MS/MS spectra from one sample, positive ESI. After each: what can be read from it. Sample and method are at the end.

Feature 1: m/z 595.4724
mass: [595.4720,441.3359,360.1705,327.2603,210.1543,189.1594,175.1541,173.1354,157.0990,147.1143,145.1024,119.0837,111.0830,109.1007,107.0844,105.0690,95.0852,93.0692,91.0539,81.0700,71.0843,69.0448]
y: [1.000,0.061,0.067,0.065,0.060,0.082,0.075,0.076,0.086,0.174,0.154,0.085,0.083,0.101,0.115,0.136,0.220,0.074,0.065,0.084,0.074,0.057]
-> Best ion formula, uncertain: C39H63O4+. Retention 23.8 min.

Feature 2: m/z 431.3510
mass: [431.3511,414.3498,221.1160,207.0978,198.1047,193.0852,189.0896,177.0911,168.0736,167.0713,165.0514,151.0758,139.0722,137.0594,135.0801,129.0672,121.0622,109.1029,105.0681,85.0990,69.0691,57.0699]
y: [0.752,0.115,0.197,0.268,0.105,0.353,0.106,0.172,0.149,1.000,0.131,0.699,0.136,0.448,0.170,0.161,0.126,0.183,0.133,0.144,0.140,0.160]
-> Best ion formula, uncertain: C28H47O3+. (p = 0.60). Retention 23.8 min.
Assigned peaks: m/z 57.0699 C4H9+; m/z 69.0691 C5H9+; m/z 135.0801 C9H11O+; m/z 137.0594 C8H9O2+; m/z 151.0758 C9H11O2+; m/z 177.0911 C11H13O2+; m/z 189.0896 C12H13O2+; m/z 193.0852 C11H13O3+; m/z 221.1160 C13H17O3+; m/z 414.3498 C28H46O2+•; m/z 431.3511 C28H47O3+ (precursor)

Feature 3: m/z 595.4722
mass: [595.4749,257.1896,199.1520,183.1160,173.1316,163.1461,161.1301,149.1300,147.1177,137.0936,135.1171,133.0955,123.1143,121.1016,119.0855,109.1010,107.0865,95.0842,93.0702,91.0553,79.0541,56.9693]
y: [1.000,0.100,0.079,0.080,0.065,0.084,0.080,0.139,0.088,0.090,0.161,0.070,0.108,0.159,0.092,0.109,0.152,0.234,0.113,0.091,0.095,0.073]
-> Best ion formula, uncertain: C39H63O4+. Retention 23.8 min.

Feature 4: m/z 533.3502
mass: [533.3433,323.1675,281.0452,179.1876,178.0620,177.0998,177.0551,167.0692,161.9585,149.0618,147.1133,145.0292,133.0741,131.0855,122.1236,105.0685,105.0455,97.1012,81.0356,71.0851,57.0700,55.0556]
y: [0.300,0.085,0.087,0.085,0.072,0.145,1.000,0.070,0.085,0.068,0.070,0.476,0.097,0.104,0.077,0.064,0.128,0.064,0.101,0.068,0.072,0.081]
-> By mass alone: 131.0855 C10H11+, 97.1012 C7H13+, 71.0851 C5H11+, 57.0700 C4H9+. Retention 23.8 min.

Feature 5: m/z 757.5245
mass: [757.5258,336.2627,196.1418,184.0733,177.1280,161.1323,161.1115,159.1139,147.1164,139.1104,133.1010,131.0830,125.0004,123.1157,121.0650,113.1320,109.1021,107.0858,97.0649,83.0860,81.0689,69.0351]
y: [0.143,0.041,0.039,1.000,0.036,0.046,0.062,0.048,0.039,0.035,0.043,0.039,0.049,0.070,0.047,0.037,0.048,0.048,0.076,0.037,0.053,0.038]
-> By mass alone: 123.1157 C9H15+, 97.0649 C6H9O+, 81.0689 C6H9+. Retention 23.9 min.

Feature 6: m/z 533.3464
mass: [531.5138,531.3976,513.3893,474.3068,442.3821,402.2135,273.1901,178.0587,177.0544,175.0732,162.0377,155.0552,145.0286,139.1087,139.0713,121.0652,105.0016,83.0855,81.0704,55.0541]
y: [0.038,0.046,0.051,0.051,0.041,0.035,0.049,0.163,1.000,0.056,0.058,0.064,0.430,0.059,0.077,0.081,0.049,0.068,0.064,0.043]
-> Best ion formula, uncertain: C31H49O7+. (p = 0.61). Retention 23.9 min.
Assigned peaks: m/z 55.0541 C4H7+; m/z 81.0704 C6H9+; m/z 83.0855 C6H11+; m/z 121.0652 C8H9O+; m/z 145.0286 C9H5O2+; m/z 155.0552 C4H11O6+; m/z 177.0544 C10H9O3+
Structure candidates for C31H48O7 [M+H]+, most likely first: CCCCCCCCC=CCCCCCCCC(=O)OCC(O)COC(=O)C=Cc1ccc(O)c(OC)c1: 0.24; CCCCCCCCC=CCCCCCCCC(=O)OC(CO)COC(=O)C=Cc1ccc(O)c(OC)c1: 0.14; CCCCCCCCC=CCCCCCCCC(=O)C(OC(=O)C=Cc1ccc(O)c(OC)c1)C(O)CO: 0.08; none of these: 0.54

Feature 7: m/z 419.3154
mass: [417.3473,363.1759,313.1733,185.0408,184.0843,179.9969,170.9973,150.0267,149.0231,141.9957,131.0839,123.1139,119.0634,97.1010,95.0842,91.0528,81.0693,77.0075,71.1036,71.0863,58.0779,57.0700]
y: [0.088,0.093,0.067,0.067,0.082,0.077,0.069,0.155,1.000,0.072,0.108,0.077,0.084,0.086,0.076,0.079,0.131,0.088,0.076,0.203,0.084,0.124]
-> Ion C26H43O4+, likely [M+H]+ of C26H42O4; structure open. Likely class: Benzene and substituted derivatives. (p = 0.90). Retention 23.9 min.
Assigned peaks: m/z 57.0700 C4H9+; m/z 71.0863 C5H11+; m/z 81.0693 C6H9+; m/z 97.1010 C7H13+; m/z 149.0231 C8H5O3+
Structure candidates for C26H42O4 [M+H]+, most likely first: Diisononyl phthalate, CC(C)CCCCCCOC(=O)c1ccccc1C(=O)OCCCCCCC(C)C: 0.10; Octyl decyl phthalate, CCCCCCCCCCOC(=O)c1ccccc1C(=O)OCCCCCCCC: 0.06; 2-octadecoxycarbonylbenzoic acid, CCCCCCCCCCCCCCCCCCOC(=O)c1ccccc1C(=O)O: 0.05; Dinonyl phthalate, CCCCCCCCCOC(=O)c1ccccc1C(=O)OCCCCCCCCC: 0.04; none of these: 0.75

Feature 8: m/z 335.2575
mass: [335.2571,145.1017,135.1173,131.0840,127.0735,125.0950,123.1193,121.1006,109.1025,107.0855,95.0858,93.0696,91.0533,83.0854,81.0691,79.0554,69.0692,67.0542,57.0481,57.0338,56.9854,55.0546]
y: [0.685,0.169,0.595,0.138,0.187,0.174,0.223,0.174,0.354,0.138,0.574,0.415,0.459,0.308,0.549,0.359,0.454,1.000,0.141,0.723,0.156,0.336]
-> Tentatively the lipid MG 18:3 (C21H36O4, [M+H-H2O]+). (p = 0.57). Retention 23.9 min.
Assigned peaks: m/z 55.0546 C4H7+; m/z 57.0338 C3H5O+; m/z 67.0542 C5H7+; m/z 69.0692 C5H9+; m/z 81.0691 C6H9+; m/z 83.0854 C6H11+; m/z 91.0533 C7H7+; m/z 93.0696 C7H9+; m/z 95.0858 C7H11+; m/z 107.0855 C8H11+; m/z 121.1006 C9H13+; m/z 125.0950 C8H13O+; m/z 135.1173 C10H15+; m/z 145.1017 C11H13+; m/z 335.2571 C21H35O3+ (precursor)

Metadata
Organism or sample type: Nepenthes x ventrata
MS platform: Bruker Daltonics maXis series
Treatment: fed Drosophila melanogaster
Extract: polar (methanol buffer)
Material: leaf blade
Method: concentrated injection, positive mode
Time: 72 h
Study: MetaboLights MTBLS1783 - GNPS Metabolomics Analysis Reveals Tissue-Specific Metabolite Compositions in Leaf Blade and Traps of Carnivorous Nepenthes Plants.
